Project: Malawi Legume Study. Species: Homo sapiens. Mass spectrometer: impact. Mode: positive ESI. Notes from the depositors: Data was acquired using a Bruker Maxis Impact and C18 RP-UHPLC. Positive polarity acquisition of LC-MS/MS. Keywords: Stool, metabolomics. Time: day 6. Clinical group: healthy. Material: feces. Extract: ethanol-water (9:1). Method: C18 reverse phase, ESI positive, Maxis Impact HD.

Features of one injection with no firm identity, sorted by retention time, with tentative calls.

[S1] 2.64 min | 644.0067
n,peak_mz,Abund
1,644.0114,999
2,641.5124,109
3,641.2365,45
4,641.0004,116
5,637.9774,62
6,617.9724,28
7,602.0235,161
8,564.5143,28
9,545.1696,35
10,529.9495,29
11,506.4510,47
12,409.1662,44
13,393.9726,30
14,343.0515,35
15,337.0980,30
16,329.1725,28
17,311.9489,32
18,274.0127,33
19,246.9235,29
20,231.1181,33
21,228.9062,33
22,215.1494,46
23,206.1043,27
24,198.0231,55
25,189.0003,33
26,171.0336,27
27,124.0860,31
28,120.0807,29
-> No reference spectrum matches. No confident formula. Low-mass fragments fit 120.0807 C8H10N+.

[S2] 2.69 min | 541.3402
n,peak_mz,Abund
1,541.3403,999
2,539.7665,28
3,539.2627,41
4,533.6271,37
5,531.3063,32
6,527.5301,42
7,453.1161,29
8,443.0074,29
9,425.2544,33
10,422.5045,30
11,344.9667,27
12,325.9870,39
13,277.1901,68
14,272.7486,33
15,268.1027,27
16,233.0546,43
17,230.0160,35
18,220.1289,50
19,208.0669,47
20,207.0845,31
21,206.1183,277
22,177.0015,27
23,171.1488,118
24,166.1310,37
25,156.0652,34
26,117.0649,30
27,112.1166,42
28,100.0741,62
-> Best ion formula, uncertain: C30H45N4O5+. This scan alone may not settle the call.

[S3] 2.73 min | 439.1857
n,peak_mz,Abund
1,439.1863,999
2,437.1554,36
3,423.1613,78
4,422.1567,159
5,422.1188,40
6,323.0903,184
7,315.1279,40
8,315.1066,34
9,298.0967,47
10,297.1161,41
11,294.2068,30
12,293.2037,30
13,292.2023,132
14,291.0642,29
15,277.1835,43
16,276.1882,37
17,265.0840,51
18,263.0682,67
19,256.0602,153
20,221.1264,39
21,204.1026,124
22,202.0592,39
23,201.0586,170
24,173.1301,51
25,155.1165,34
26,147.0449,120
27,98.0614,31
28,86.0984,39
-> Best ion formula, uncertain: C24H27N2O6+. This scan alone may not settle the call.

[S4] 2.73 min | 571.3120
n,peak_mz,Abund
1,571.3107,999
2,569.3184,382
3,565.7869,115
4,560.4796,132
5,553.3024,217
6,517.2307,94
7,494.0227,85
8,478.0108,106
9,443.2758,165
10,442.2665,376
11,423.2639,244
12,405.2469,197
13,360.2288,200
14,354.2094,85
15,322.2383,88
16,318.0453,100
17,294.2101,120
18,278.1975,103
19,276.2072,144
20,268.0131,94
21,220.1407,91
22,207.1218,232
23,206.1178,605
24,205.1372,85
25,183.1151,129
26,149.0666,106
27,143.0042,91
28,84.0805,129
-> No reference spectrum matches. No confident formula. Neutral losses: H2O to 553.3024. Low-mass fragments fit 84.0805 C5H10N+.

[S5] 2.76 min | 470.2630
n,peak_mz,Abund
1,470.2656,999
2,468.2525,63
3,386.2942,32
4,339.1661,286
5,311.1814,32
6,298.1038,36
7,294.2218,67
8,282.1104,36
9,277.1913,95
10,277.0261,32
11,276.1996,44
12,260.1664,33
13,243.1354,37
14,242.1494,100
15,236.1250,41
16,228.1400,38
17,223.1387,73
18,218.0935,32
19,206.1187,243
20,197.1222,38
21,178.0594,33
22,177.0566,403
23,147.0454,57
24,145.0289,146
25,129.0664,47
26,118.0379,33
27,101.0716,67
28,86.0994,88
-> Best ion formula, uncertain: C26H36N3O5+. This scan alone may not settle the call.

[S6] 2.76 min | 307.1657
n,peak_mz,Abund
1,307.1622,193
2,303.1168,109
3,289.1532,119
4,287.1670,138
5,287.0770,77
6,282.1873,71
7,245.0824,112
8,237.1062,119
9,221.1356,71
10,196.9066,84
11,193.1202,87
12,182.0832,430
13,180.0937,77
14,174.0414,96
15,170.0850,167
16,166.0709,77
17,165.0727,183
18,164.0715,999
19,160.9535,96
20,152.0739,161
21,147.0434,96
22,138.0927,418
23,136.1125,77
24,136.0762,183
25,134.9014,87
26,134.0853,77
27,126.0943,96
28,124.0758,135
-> Ion C16H23N2O4+, likely [M+H]+ of C16H22N2O4; structure open. This scan alone may not settle the call.
Assigned peaks: 170.0850: C11H10N2+• | 164.0715: C9H10NO2+ | 138.0927: C8H12NO+ | 136.1125: C9H14N+ | 136.0762: C8H10NO+ | 124.0758: C7H10NO+

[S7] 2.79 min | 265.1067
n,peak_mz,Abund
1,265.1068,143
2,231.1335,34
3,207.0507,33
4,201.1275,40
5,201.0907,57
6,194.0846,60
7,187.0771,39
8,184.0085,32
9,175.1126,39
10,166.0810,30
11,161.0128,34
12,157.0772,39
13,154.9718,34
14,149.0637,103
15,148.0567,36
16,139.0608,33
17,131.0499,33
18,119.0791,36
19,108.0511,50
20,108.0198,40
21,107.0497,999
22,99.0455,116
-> Best ion formula, uncertain: C14H17O5+.
Assigned peaks: 265.1068: C14H17O5+ (precursor) | 107.0497: C7H7O+

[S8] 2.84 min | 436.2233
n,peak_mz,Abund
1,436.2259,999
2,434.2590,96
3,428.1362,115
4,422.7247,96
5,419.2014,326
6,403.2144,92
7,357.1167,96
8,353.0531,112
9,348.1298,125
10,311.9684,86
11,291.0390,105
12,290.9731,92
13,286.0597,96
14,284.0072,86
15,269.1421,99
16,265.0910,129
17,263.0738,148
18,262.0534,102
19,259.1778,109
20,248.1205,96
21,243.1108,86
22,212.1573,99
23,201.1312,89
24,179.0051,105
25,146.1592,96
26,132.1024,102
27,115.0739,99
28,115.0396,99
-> Best ion formula, uncertain: C25H30N3O4+. This scan alone may not settle the call.

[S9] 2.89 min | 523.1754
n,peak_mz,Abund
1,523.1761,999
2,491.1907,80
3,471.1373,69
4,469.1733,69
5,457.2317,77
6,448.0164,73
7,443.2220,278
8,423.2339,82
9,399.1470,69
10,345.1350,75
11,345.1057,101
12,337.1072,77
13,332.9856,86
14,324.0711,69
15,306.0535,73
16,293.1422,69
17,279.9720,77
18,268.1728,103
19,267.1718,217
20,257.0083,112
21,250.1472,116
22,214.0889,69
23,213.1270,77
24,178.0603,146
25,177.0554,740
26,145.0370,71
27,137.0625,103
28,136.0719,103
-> Ion C24H31N2O9S+, likely [M+H]+ of C24H30N2O9S; structure open. Likely class: Cinnamic acids and derivatives. This scan alone may not settle the call.
Candidates for C24H30N2O9S [M+H]+, with the chance of each: COc1cc(CCC(=O)NCCCCNC(=O)C=Cc2ccc(OS(=O)(=O)O)c(OC)c2)ccc1O (in silico): 0.15 | other: 0.85
Assigned peaks: 523.1761: C24H31N2O9S+ (precursor) | 399.1470: C22H23O7+ | 345.1057: C21H17N2OS+ | 267.1718: C14H23N2O3+ | 177.0554: C10H9O3+

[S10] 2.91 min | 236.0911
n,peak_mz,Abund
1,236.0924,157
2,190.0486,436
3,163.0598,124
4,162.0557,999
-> Ion C12H14NO4+, likely [M+H]+ of C12H13NO4; structure open. This scan alone may not settle the call.
Assigned peaks: 236.0924: C12H14NO4+ (precursor) | 162.0557: C9H8NO2+ loss of C3H6O2

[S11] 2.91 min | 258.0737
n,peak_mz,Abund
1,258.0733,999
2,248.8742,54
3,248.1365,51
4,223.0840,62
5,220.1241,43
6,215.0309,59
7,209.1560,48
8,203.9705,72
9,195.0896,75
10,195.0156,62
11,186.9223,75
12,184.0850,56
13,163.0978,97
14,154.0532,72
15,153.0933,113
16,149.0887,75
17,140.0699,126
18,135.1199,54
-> Best ion formula, uncertain: C12H13NNaO4+. Another ion of the same compound would help confirm this.

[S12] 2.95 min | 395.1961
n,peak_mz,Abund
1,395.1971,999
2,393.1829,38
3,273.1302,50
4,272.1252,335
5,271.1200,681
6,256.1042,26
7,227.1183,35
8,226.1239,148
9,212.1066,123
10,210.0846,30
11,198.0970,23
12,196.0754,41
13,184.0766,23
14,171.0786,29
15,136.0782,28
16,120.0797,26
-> Best ion formula, uncertain: C23H27N2O4+. This scan alone may not settle the call.

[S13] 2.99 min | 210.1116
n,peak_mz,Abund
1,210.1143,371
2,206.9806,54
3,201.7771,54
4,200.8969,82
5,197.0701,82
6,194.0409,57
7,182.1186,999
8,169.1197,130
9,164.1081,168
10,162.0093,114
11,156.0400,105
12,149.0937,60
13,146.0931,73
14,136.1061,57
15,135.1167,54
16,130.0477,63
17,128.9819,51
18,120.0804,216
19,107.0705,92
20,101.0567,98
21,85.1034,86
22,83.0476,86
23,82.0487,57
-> Ion C11H16NO3+, likely [M+H]+ of C11H15NO3; structure open. This scan alone may not settle the call.
Assigned peaks: 210.1143: C11H16NO3+ (precursor) | 182.1186: C10H16NO2+ loss of CO | 164.1081: C10H14NO+ loss of CH2O2 | 135.1167: C10H15+ loss of CHNO3 | 120.0804: C8H10N+ loss of C3H6O3 | 107.0705: C4H11O3+

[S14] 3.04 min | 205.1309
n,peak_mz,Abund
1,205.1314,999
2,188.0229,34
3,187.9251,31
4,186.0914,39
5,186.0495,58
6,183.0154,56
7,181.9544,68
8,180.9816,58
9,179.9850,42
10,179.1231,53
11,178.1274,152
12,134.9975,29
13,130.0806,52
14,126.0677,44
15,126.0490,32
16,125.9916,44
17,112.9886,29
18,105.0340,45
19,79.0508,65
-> The ion is C10H18N2NaO+. This scan alone may not settle the call.

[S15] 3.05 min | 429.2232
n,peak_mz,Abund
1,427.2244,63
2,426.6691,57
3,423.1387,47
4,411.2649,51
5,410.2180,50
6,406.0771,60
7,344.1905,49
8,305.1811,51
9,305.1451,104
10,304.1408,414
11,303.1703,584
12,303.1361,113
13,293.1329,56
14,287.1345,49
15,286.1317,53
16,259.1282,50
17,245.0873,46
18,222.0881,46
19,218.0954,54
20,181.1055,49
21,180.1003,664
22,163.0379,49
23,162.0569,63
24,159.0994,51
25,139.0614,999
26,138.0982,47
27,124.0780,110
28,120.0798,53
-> Best ion formula, uncertain: C21H29N6O4+. This scan alone may not settle the call.
Assigned peaks: 304.1408: C14H18N5O3+ | 303.1361: C16H19N2O4+ | 286.1317: C14H16N5O2+ | 222.0881: C10H12N3O3+ | 139.0614: C5H7N4O+
